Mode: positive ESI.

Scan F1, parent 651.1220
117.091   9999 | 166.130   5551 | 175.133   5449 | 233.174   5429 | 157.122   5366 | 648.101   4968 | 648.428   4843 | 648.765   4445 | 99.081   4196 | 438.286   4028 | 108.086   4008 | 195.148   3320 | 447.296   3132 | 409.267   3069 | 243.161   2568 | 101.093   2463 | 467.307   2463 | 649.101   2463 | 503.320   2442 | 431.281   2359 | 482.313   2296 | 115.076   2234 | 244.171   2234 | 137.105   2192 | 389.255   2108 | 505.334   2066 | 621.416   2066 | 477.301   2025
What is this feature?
By mass alone: 117.091 C6H13O2+, 115.076 C6H11O2+, 99.081 C6H11O+. Eluted at 540 s.

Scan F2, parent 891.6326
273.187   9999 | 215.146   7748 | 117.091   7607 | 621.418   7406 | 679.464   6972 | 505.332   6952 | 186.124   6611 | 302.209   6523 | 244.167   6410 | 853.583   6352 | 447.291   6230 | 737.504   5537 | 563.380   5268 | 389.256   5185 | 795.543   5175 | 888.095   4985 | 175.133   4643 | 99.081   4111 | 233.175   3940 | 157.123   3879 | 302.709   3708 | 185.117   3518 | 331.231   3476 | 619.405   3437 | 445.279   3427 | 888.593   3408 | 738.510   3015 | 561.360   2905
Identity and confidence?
By mass alone: 117.091 C6H13O2+, 99.081 C6H11O+. Eluted at 538 s.

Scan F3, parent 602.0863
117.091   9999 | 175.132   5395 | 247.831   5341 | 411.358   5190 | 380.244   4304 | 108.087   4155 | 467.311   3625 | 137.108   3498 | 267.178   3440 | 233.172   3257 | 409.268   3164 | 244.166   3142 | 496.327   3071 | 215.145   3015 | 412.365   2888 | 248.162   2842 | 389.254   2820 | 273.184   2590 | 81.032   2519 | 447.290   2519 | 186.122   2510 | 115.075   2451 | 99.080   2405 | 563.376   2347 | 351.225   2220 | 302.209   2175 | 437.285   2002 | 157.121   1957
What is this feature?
By mass alone: 117.091 C6H13O2+, 115.075 C6H11O2+. Eluted at 539 s.

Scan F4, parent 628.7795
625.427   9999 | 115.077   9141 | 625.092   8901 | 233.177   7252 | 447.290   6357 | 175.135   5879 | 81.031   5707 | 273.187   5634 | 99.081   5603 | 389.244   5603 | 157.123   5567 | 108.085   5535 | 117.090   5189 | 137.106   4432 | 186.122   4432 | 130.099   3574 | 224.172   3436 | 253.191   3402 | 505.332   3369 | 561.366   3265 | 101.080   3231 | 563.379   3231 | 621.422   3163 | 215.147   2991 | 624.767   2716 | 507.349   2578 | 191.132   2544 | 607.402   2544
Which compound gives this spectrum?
By mass alone: 99.081 C6H11O+. Eluted at 542 s.

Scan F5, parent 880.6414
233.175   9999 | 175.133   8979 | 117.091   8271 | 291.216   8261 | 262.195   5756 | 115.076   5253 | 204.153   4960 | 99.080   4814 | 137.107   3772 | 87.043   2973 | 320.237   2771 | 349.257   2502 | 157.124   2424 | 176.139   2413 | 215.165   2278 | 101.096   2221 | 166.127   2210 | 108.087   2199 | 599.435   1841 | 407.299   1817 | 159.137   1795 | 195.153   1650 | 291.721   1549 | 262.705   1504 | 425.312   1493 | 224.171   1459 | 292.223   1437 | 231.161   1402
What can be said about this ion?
By mass alone: 137.107 C8H13N2+, 117.091 C6H13O2+, 115.076 C6H11O2+, 101.096 C6H13O+, 87.043 C4H7O2+. Eluted at 542 s.

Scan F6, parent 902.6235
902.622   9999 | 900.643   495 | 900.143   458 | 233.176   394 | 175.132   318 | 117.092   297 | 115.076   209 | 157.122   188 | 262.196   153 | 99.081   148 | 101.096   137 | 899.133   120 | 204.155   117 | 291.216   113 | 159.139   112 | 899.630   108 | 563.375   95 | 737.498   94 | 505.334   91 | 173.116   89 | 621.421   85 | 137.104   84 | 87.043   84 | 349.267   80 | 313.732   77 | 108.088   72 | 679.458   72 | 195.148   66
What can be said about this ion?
By mass alone: 117.092 C6H13O2+, 101.096 C6H13O+. Eluted at 538 s.

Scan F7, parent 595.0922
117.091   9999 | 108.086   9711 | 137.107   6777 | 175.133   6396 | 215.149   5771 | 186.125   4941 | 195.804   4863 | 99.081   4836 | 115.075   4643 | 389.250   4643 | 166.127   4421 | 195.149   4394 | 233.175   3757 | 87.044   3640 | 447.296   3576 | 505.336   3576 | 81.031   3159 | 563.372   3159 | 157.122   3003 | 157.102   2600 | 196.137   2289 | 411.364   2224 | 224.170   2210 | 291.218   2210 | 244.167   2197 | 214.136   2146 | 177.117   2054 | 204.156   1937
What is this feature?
By mass alone: 137.107 C8H13N2+, 117.091 C6H13O2+, 115.075 C6H11O2+, 99.081 C6H11O+, 87.044 C4H7O2+. Eluted at 541 s.

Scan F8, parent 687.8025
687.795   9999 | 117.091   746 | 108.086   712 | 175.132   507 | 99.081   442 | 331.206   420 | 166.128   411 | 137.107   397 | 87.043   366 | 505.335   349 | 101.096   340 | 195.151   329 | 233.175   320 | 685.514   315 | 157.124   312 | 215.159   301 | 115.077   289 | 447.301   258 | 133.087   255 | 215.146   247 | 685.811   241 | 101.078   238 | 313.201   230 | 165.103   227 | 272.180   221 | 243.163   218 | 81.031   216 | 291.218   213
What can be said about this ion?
By mass alone: 137.107 C8H13N2+, 117.091 C6H13O2+, 101.096 C6H13O+, 99.081 C6H11O+. Eluted at 535 s.

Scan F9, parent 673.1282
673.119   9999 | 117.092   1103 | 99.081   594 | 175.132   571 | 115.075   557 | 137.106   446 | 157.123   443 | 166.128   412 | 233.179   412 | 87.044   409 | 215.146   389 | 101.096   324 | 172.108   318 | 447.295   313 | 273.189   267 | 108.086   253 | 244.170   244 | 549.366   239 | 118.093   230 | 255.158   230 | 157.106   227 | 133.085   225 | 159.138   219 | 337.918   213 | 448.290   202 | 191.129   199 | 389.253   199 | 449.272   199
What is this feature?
By mass alone: 159.138 C9H19O2+, 157.123 C9H17O2+, 115.075 C6H11O2+, 101.096 C6H13O+, 99.081 C6H11O+, 87.044 C4H7O2+. Eluted at 537 s.

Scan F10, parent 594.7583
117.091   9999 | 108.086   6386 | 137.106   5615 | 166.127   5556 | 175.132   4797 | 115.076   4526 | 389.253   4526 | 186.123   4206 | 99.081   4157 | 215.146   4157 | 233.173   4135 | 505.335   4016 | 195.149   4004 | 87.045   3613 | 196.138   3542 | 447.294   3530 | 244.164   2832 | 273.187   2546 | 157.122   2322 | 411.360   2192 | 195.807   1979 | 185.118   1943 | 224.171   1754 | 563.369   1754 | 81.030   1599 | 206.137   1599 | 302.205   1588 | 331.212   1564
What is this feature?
By mass alone: 157.122 C9H17O2+, 117.091 C6H13O2+, 115.076 C6H11O2+, 99.081 C6H11O+, 87.045 C4H7O2+. Eluted at 540 s.

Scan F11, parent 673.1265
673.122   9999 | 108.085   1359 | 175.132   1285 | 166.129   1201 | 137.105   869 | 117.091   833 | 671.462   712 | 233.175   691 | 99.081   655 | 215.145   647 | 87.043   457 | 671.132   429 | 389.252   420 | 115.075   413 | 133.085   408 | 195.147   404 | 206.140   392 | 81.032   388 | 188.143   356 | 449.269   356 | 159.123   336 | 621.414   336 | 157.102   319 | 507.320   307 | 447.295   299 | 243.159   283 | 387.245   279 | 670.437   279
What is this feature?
By mass alone: 157.102 C12H13+, 117.091 C6H13O2+, 99.081 C6H11O+. Eluted at 536 s.

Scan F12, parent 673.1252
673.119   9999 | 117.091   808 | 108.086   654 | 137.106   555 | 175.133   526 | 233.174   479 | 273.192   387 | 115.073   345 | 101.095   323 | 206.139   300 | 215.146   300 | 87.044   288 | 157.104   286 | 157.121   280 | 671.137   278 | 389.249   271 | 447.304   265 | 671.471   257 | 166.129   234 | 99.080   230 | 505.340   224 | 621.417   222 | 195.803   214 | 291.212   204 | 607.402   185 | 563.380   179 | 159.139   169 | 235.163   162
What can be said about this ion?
By mass alone: 117.091 C6H13O2+, 99.080 C6H11O+, 87.044 C4H7O2+. Eluted at 538 s.

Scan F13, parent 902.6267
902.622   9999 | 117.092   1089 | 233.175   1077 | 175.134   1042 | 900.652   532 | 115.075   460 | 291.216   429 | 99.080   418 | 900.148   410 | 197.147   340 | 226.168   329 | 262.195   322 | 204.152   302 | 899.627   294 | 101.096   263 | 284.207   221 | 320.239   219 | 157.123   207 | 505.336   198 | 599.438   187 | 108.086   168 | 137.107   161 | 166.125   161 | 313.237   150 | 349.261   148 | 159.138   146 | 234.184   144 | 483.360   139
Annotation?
By mass alone: 137.107 C8H13N2+, 101.096 C6H13O+. Eluted at 536 s.

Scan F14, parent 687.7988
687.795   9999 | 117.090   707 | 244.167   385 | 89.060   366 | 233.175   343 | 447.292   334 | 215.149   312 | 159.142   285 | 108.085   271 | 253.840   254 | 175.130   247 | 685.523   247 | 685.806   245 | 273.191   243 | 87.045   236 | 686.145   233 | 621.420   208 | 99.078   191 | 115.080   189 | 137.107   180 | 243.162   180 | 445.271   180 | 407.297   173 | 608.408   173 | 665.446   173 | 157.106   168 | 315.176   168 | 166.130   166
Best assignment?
By mass alone: 137.107 C8H13N2+, 89.060 C4H9O2+. Eluted at 537 s.

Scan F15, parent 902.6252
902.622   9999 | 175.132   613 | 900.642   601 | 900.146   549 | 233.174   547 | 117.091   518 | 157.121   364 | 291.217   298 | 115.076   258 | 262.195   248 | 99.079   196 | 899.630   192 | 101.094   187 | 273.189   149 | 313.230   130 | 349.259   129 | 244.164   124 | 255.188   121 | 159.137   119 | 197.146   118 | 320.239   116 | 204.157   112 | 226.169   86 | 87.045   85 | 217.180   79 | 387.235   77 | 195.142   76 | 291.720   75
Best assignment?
By mass alone: 117.091 C6H13O2+, 115.076 C6H11O2+. Eluted at 537 s.

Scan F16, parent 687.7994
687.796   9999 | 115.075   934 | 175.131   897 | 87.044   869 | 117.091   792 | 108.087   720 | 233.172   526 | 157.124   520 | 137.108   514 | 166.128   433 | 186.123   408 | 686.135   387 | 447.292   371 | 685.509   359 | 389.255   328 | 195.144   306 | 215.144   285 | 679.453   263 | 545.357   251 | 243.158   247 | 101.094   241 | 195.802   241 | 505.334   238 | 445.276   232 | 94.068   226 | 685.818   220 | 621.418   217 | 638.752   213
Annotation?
By mass alone: 117.091 C6H13O2+, 115.075 C6H11O2+, 87.044 C4H7O2+. Eluted at 536 s.

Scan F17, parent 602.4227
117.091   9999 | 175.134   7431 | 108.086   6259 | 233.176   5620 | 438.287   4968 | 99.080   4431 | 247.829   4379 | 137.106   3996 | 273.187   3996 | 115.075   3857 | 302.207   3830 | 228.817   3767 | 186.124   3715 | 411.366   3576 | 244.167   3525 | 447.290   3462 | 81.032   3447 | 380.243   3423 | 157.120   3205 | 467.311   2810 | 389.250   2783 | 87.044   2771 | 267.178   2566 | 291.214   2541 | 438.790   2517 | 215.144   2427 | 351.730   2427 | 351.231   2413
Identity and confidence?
By mass alone: 137.106 C8H13N2+, 117.091 C6H13O2+, 99.080 C6H11O+, 87.044 C4H7O2+. Eluted at 538 s.

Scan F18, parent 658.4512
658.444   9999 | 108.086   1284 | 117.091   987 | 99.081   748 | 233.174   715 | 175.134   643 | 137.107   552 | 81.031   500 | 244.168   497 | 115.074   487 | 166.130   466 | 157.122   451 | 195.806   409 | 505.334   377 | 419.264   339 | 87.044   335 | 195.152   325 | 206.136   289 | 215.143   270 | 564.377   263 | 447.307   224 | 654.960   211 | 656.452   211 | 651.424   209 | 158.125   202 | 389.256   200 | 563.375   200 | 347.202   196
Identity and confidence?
By mass alone: 137.107 C8H13N2+, 117.091 C6H13O2+, 99.081 C6H11O+, 87.044 C4H7O2+. Eluted at 539 s.

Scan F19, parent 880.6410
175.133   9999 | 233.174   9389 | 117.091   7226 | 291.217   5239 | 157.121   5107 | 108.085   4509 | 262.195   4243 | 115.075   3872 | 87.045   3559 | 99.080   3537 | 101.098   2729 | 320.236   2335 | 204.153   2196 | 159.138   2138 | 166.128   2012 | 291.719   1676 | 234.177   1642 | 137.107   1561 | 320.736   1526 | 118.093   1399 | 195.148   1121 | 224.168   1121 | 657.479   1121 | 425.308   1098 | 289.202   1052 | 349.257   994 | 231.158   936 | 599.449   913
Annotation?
By mass alone: 159.138 C9H19O2+, 137.107 C8H13N2+, 117.091 C6H13O2+, 87.045 C4H7O2+. Eluted at 540 s.
